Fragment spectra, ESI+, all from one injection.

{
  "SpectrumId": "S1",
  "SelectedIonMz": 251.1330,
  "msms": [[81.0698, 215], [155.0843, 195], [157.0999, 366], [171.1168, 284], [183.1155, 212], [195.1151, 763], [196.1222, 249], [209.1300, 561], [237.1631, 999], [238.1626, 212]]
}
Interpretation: Not annotated. Retention 6.7 min.

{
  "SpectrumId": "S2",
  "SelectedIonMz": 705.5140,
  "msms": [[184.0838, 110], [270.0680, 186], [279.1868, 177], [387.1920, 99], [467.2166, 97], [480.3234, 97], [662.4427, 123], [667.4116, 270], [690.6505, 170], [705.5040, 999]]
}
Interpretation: Unknown. Retention 6.7 min.

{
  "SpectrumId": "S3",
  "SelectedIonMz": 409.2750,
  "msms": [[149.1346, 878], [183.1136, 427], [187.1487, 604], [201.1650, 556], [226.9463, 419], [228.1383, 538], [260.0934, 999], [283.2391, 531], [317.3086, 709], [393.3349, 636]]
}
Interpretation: Best ion formula, uncertain: C27H37O3+. Much of the strong signal is not assigned to this ion. Retention 6.7 min.

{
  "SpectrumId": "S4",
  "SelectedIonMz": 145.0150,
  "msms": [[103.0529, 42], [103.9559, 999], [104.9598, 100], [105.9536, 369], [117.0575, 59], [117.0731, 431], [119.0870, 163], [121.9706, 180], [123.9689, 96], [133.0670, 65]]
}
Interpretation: Likely inorganic or metal-containing ion. (p = 0.80). Retention 6.7 min.

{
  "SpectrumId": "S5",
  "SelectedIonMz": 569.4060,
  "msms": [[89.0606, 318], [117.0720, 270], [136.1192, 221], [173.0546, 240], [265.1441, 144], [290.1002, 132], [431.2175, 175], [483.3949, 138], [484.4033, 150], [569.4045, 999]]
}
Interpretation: Small ions: 89.0606 C4H9O2+. Commonly read as 89.0606 (polyethylene glycol unit), though other structures fit. Retention 6.7 min.

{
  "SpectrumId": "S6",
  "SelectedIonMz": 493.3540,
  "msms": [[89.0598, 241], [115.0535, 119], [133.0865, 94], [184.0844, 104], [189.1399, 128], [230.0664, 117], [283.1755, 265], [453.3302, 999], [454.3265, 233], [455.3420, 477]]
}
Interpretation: Small ions: 133.0865 C6H13O3+, 89.0598 C4H9O2+. Commonly read as 89.0598 (polyethylene glycol unit), though other structures fit. Retention 6.8 min.

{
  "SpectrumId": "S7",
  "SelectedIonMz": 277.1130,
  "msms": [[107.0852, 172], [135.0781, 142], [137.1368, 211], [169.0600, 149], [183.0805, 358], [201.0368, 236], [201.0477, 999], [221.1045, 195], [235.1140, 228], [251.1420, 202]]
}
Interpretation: Ranked ion formulas (unconfirmed): C13H17N4OS+ (score 0.14, explains 51%). Retention 6.8 min.

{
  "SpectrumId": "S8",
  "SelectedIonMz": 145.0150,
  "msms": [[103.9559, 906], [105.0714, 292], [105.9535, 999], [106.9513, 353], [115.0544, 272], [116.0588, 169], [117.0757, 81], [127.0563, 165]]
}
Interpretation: Likely inorganic or metal-containing ion. (p = 0.80). Retention 6.8 min.

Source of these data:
Organism or sample type: Lecanicillium psalliotae
Mass spectrometer: Xevo TQ MS
Sample: medium: coffee; strain: H35
Project: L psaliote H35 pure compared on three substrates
